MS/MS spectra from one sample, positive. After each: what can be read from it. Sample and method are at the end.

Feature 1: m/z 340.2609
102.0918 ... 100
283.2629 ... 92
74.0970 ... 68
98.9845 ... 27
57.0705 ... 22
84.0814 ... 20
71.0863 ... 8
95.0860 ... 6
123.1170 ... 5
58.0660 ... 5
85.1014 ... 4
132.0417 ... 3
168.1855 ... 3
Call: Small ions: 123.1170 C9H15+, 102.0918 C5H12NO+, 95.0860 C7H11+, 84.0814 C5H10N+, 74.0970 C4H12N+, 57.0705 C4H9+. Often a marker: 84.0814 (lysine or pipecolate immonium); isomers are possible. Elutes at 5.6 min.

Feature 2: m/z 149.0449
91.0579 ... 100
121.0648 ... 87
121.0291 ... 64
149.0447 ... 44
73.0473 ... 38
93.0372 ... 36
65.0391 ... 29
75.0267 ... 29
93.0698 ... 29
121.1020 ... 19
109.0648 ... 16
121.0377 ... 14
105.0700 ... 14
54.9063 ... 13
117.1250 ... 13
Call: No annotation. Elutes at 5.5 min.

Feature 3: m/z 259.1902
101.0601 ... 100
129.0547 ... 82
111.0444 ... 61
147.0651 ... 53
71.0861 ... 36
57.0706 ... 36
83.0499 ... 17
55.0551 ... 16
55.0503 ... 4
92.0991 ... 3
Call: [M+H]+ of C14H26O4; probably Mono(2-ethylhexyl) adipate, CCCCC(CC)COC(=O)CCCCC(=O)O or a near isomer. Estimated probability 0.83. Elutes at 5.5 min.
Ranked candidates for C14H26O4 [M+H]+: Mono(2-ethylhexyl) adipate, CCCCC(CC)COC(=O)CCCCC(=O)O 20% | Diisobutyl adipate, CC(C)COC(=O)CCCCC(=O)OCC(C)C 4% | not listed 76%
Peak formulas, by exact mass: 147.0651 = C6H11O4+ | 129.0547 = C6H9O3+ | 111.0444 = C6H7O2+ | 101.0601 = C5H9O2+ | 83.0499 = C5H7O+ | 71.0861 = C5H11+ | 57.0706 = C4H9+ | 55.0551 = C4H7+

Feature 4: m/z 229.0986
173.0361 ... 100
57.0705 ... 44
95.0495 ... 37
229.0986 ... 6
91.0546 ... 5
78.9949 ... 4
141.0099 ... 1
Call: C11H18O3P+; most likely C11H17O3P as [M+H]+. No structure assigned. Estimated probability 0.84. Elutes at 5.7 min.
Ranked candidates for C11H17O3P [M+H]+: (4-tert-butylphenoxy)-methylphosphinic acid, CC(C)(C)c1ccc(OP(C)(=O)O)cc1 10% | [butoxy(methyl)phosphoryl]oxybenzene, CCCCOP(C)(=O)Oc1ccccc1 5% | not listed 85%
Peak formulas, by exact mass: 229.0986 = C11H18O3P+ (precursor) | 173.0361 = C7H10O3P+ | 91.0546 = C7H7+ | 57.0705 = C4H9+

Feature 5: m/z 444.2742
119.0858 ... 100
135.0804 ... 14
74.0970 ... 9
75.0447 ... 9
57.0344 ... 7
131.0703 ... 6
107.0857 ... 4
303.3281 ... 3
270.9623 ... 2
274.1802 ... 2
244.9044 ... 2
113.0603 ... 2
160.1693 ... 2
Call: Ranked ion formulas (unconfirmed): C26H38NO5+ 0.84. Under C26H38NO5+: main product ions: 135.0804 C9H11O+, 131.0703 C6H11O3+, 119.0858 C9H11+, 75.0447 C3H7O2+, 74.0970 C4H12N+, 57.0344 C3H5O+. Elutes at 5.7 min.

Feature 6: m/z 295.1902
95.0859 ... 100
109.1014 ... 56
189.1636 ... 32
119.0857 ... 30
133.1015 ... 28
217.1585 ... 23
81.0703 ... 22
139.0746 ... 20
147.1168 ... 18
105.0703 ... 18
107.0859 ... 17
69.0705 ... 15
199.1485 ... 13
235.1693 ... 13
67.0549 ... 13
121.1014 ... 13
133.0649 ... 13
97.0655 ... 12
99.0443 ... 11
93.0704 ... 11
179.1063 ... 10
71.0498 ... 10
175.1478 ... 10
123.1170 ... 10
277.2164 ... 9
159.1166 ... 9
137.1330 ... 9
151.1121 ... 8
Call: C17H27O4+; most likely C17H26O4 as [M+H]+. No structure assigned. Estimated probability 0.89. Elutes at 5.5 min.
Peak formulas, by exact mass: 235.1693 = C15H23O2+ | 217.1585 = C15H21O+ | 199.1485 = C15H19+ | 189.1636 = C14H21+ | 179.1063 = C11H15O2+ | 175.1478 = C13H19+ | 159.1166 = C12H15+ | 151.1121 = C10H15O+ | 147.1168 = C11H15+ | 137.1330 = C10H17+ | 133.1015 = C10H13+ | 133.0649 = C9H9O+ | 123.1170 = C9H15+ | 121.1014 = C9H13+ | 119.0857 = C9H11+ | 109.1014 = C8H13+ | 107.0859 = C8H11+ | 105.0703 = C8H9+ | 99.0443 = C5H7O2+ | 97.0655 = C6H9O+ | 95.0859 = C7H11+ | 93.0704 = C7H9+ | 81.0703 = C6H9+ | 71.0498 = C4H7O+ | 69.0705 = C5H9+ | 67.0549 = C5H7+

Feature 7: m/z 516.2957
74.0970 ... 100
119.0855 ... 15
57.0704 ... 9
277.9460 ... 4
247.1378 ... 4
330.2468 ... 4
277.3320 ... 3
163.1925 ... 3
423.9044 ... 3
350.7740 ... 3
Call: Small ions: 119.0855 C9H11+, 74.0970 C4H12N+, 57.0704 C4H9+. Elutes at 5.6 min.

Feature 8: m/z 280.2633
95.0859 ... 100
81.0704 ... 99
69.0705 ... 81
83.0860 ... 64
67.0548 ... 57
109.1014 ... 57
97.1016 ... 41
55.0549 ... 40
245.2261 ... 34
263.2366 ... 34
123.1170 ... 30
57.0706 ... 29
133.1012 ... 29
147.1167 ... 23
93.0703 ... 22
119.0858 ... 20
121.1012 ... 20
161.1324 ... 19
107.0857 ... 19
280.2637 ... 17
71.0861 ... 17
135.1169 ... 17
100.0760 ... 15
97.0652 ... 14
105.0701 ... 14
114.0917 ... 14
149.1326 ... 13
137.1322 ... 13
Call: A weak lead: FA 18:2 amide, C18H33NO, [M+H]+. Estimated probability 0.66. Elutes at 5.5 min.
Peak formulas, by exact mass: 280.2637 = C18H34NO+ (precursor) | 263.2366 = C18H31O+ | 245.2261 = C18H29+ | 149.1326 = C11H17+ | 147.1167 = C11H15+ | 137.1322 = C10H17+ | 135.1169 = C10H15+ | 133.1012 = C10H13+ | 123.1170 = C9H15+ | 121.1012 = C9H13+ | 119.0858 = C9H11+ | 114.0917 = C6H12NO+ | 109.1014 = C8H13+ | 107.0857 = C8H11+ | 105.0701 = C8H9+ | 100.0760 = C5H10NO+ | 97.1016 = C7H13+ | 97.0652 = C6H9O+ | 95.0859 = C7H11+ | 93.0703 = C7H9+ | 83.0860 = C6H11+ | 81.0704 = C6H9+ | 71.0861 = C5H11+ | 69.0705 = C5H9+ | 67.0548 = C5H7+ | 57.0706 = C4H9+ | 55.0549 = C4H7+

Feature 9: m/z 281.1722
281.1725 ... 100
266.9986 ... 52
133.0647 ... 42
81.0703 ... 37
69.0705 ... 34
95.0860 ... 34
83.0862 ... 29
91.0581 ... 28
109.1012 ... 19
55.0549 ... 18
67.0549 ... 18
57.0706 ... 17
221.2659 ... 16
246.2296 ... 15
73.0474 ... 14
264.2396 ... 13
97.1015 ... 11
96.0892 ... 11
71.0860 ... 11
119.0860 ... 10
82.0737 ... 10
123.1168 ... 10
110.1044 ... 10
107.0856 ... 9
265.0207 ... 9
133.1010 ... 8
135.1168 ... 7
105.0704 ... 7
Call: Best ion formula, uncertain: C14H26NaO4+. Estimated probability 0.51. Elutes at 5.5 min.
Ranked candidates for C14H26O4 [M+Na]+: Tetradecanedioic acid, O=C(O)CCCCCCCCCCCCC(=O)O 34% | not listed 66%
Peak formulas, by exact mass: 281.1725 = C14H26NaO4+ (precursor) | 135.1168 = C10H15+ | 133.1010 = C10H13+ | 133.0647 = C9H9O+ | 123.1168 = C9H15+ | 119.0860 = C9H11+ | 109.1012 = C8H13+ | 107.0856 = C8H11+ | 105.0704 = C8H9+ | 97.1015 = C7H13+ | 95.0860 = C7H11+ | 83.0862 = C6H11+ | 81.0703 = C6H9+ | 71.0860 = C5H11+ | 69.0705 = C5H9+ | 67.0549 = C5H7+ | 57.0706 = C4H9+ | 55.0549 = C4H7+

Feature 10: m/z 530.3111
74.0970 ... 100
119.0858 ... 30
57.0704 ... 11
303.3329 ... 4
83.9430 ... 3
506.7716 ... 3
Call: Ranked ion formulas (unconfirmed): C30H44NO7+ 0.71. Under C30H44NO7+: fragment formulas: 119.0858 C9H11+, 74.0970 C4H12N+, 57.0704 C4H9+. Elutes at 5.6 min.

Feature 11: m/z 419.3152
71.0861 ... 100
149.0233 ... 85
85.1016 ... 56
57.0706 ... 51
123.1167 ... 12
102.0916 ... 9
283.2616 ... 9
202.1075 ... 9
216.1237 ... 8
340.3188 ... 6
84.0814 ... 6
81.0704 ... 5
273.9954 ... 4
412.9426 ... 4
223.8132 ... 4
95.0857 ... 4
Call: C26H43O4+; most likely C26H42O4 as [M+H]+. No structure assigned. Estimated probability 0.95. Elutes at 5.7 min.
Ranked candidates for C26H42O4 [M+H]+: Diisononyl phthalate, CC(C)CCCCCCOC(=O)c1ccccc1C(=O)OCCCCCCC(C)C 30% | Bis(3,5,5-trimethylhexyl) phthalate, CC(CCOC(=O)c1ccccc1C(=O)OCCC(C)CC(C)(C)C)CC(C)(C)C 5% | bis(2,4-dimethylheptyl) benzene-1,2-dicarboxylate, CCCC(C)CC(C)COC(=O)c1ccccc1C(=O)OCC(C)CC(C)CCC 3% | not listed 62%
Peak formulas, by exact mass: 149.0233 = C8H5O3+ | 123.1167 = C9H15+ | 85.1016 = C6H13+ | 81.0704 = C6H9+ | 71.0861 = C5H11+ | 57.0706 = C4H9+

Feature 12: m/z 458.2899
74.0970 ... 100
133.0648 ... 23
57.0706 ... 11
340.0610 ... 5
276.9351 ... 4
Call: Ranked ion formulas (unconfirmed): C27H40NO5+ 0.69. Under C27H40NO5+: fragment formulas: 133.0648 C9H9O+, 74.0970 C4H12N+, 57.0706 C4H9+. Elutes at 5.7 min.

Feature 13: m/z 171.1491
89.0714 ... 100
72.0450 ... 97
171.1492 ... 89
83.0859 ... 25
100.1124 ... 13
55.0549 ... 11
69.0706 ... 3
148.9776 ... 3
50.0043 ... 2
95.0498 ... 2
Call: C9H19N2O+; most likely C9H18N2O as [M+H]+. No structure assigned. Estimated probability 0.90. Elutes at 5.5 min.
Ranked candidates for C9H18N2O [M+H]+: 3-Cyclohexyl-1,1-dimethylurea, CN(C)C(=O)NC1CCCCC1 28% | not listed 72%
Peak formulas, by exact mass: 171.1492 = C9H19N2O+ (precursor) | 100.1124 = C6H14N+ | 89.0714 = C3H9N2O+ | 83.0859 = C6H11+ | 72.0450 = C3H6NO+ | 55.0549 = C4H7+

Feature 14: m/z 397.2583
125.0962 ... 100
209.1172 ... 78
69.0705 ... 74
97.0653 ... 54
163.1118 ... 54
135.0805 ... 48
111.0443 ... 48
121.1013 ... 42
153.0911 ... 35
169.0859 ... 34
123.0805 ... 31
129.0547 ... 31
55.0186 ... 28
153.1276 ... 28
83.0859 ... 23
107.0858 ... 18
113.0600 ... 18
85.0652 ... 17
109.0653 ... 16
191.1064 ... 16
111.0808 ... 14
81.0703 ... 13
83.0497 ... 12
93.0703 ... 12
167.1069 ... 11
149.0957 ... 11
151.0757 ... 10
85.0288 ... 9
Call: C22H37O6+; most likely C22H36O6 as [M+H]+. No structure assigned. Estimated probability 0.83. Elutes at 5.6 min.
Peak formulas, by exact mass: 209.1172 = C12H17O3+ | 191.1064 = C12H15O2+ | 169.0859 = C9H13O3+ | 167.1069 = C10H15O2+ | 163.1118 = C11H15O+ | 153.1276 = C10H17O+ | 153.0911 = C9H13O2+ | 151.0757 = C9H11O2+ | 149.0957 = C10H13O+ | 135.0805 = C9H11O+ | 129.0547 = C6H9O3+ | 125.0962 = C8H13O+ | 123.0805 = C8H11O+ | 121.1013 = C9H13+ | 113.0600 = C6H9O2+ | 111.0808 = C7H11O+ | 111.0443 = C6H7O2+ | 109.0653 = C7H9O+ | 107.0858 = C8H11+ | 97.0653 = C6H9O+ | 93.0703 = C7H9+ | 85.0652 = C5H9O+ | 85.0288 = C4H5O2+ | 83.0859 = C6H11+ | 83.0497 = C5H7O+ | 81.0703 = C6H9+ | 69.0705 = C5H9+ | 55.0186 = C3H3O+

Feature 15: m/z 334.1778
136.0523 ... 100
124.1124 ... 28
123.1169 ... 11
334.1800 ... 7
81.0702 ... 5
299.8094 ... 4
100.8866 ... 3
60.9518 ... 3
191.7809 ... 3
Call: Ranked ion formulas (unconfirmed): C15H29NO5P+ 0.74. Top candidate: [M+H]+ of C15H28NO5P. Under C15H29NO5P+: main product ions: 124.1124 C8H14N+, 123.1169 C9H15+, 81.0702 C6H9+. Elutes at 5.5 min.

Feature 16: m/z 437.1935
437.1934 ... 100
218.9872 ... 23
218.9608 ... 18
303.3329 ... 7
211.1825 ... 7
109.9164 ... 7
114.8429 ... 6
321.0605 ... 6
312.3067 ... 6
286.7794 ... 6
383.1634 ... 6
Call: Composition C24H30NaO6+; not identified further. A better scan would help confirm this. Elutes at 5.5 min.

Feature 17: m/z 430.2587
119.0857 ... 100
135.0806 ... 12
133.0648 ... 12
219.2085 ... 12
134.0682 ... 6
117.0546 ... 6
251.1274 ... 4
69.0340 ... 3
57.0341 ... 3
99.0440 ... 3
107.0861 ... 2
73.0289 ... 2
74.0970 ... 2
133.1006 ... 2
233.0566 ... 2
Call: Ranked ion formulas (unconfirmed): C25H36NO5+ 0.89. Under C25H36NO5+: fragments: 135.0806 C9H11O+, 133.0648 C9H9O+, 119.0857 C9H11+, 117.0546 C5H9O3+. Elutes at 5.5 min.

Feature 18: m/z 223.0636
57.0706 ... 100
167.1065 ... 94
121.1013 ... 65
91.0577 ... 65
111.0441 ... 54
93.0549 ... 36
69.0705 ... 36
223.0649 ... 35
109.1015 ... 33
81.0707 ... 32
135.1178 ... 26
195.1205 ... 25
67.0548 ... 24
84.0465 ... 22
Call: Reads as metal adduct ion. A better scan would help confirm this. Estimated probability 0.82. Elutes at 5.6 min.

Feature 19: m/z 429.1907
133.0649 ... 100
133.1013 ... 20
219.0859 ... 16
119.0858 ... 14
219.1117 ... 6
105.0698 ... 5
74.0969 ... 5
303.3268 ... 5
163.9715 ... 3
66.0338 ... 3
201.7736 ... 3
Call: Best ion formula, uncertain: C24H29O7+. Estimated probability 0.88. Elutes at 5.4 min.
Peak formulas, by exact mass: 219.0859 = C9H15O6+ | 133.1013 = C10H13+ | 133.0649 = C9H9O+ | 119.0858 = C9H11+ | 105.0698 = C8H9+

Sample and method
Organisms in the study include: Botrytis cinerea, Bacillus subtilis
MS platform: Q Exactive HF
Method: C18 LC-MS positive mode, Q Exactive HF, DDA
Study: Botrytis-Bacillus - Interaction
